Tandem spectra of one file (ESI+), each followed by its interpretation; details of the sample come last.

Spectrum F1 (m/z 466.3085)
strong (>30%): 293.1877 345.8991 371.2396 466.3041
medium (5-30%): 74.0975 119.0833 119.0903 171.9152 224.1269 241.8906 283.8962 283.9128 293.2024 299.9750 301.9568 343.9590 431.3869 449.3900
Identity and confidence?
Small ions: 74.0975 C4H12N+. Formula: undetermined. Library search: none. It comes off at 276 s.

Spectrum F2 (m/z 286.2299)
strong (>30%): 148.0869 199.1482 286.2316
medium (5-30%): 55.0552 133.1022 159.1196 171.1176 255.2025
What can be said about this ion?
Small ions: 171.1176 C13H15+, 133.1022 C10H13+, 55.0552 C4H7+. Formula: undetermined. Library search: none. It comes off at 151 s.

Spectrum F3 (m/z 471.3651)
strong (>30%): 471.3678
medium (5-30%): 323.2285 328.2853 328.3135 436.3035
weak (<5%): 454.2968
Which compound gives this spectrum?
Composition C25H52NaO6+; not identified further. This ion alone may not settle the call. It comes off at 186 s.

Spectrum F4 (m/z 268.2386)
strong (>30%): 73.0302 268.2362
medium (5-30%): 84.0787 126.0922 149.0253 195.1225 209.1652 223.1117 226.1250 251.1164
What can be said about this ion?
Losses from the precursor: C3H9N to 209.1652. Small ions: 126.0922 C7H12NO+. Formula: undetermined. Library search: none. It comes off at 146 s.

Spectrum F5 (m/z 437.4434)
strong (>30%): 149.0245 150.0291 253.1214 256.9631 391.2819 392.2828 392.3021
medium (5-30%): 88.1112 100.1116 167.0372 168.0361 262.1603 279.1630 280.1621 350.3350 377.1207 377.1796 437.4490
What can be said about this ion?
Small ions: 100.1116 C6H14N+, 88.1112 C5H14N+. Formula: undetermined. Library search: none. It comes off at 253 s.

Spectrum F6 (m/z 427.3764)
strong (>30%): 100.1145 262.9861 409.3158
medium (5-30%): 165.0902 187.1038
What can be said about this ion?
Best ion formula, uncertain: C26H51O4+. It comes off at 283 s.

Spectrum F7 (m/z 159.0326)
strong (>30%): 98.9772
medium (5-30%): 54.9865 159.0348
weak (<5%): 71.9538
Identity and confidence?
Likely inorganic or metal-containing ion. It comes off at 143 s.

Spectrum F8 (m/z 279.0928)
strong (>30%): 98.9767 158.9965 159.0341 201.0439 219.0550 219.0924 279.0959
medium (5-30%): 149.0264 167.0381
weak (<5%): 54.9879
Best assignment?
Likely metal adduct ion. It comes off at 228 s.

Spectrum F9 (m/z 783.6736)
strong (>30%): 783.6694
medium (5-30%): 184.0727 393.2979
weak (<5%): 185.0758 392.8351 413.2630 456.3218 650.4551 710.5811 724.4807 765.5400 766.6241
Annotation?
Best ion formula, uncertain: C46H92N2O5P+. It comes off at 258 s.

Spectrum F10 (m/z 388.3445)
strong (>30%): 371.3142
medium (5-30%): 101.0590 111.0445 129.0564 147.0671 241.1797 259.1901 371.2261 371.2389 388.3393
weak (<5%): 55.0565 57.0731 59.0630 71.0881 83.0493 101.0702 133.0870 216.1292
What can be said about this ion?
[M+NH4]+ of C22H42O4, probably Di(2-ethylhexyl) adipate, CCCCC(CC)COC(=O)CCCCC(=O)OCC(CC)CCCC. Likely class: Fatty Acyls. It comes off at 252 s.
Annotated peaks: 388.3393 = precursor; 371.3142 = C22H43O4+; 259.1901 = C14H27O4+; 111.0445 = C6H7O2+; 101.0590 = C5H9O2+
Possible structures for C22H42O4 [M+NH4]+ (probability): Di(2-ethylhexyl) adipate, CCCCC(CC)COC(=O)CCCCC(=O)OCC(CC)CCCC, p=0.84; Dioctyl adipate, CCCCCCCCOC(=O)CCCCC(=O)OCCCCCCCC, p=0.07; other, p=0.09

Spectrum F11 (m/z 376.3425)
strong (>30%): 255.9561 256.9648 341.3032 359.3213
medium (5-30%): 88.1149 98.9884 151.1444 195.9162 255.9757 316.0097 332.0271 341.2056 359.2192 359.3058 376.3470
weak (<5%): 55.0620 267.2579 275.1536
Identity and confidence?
Best ion formula, uncertain: C21H46NO4+. It comes off at 223 s.

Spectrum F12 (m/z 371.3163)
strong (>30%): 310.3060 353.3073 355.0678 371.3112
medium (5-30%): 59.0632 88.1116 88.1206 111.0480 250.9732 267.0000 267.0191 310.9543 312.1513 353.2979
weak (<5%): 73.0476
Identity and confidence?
Losses from the precursor: H2O to 353.3073. Small ions: 88.1116 C5H14N+. Formula: undetermined. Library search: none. It comes off at 174 s.

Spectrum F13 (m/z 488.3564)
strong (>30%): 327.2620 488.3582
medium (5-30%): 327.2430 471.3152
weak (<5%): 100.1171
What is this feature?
Composition C26H50NO7+; not identified further. A better scan would help confirm this. It comes off at 293 s.

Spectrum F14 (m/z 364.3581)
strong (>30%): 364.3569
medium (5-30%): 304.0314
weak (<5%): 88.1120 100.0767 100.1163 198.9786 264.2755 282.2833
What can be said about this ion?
Small ions: 100.0767 C5H10NO+, 88.1120 C5H14N+. Formula: undetermined. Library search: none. It comes off at 265 s.

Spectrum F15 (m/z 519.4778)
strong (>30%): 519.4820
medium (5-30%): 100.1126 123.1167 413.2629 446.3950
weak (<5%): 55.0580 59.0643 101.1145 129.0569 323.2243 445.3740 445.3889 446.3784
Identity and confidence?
Small ions: 123.1167 C9H15+, 100.1126 C6H14N+. Formula: undetermined. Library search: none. It comes off at 289 s.

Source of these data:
Method: QTOF positive mode
Run type: pooled QC
Project: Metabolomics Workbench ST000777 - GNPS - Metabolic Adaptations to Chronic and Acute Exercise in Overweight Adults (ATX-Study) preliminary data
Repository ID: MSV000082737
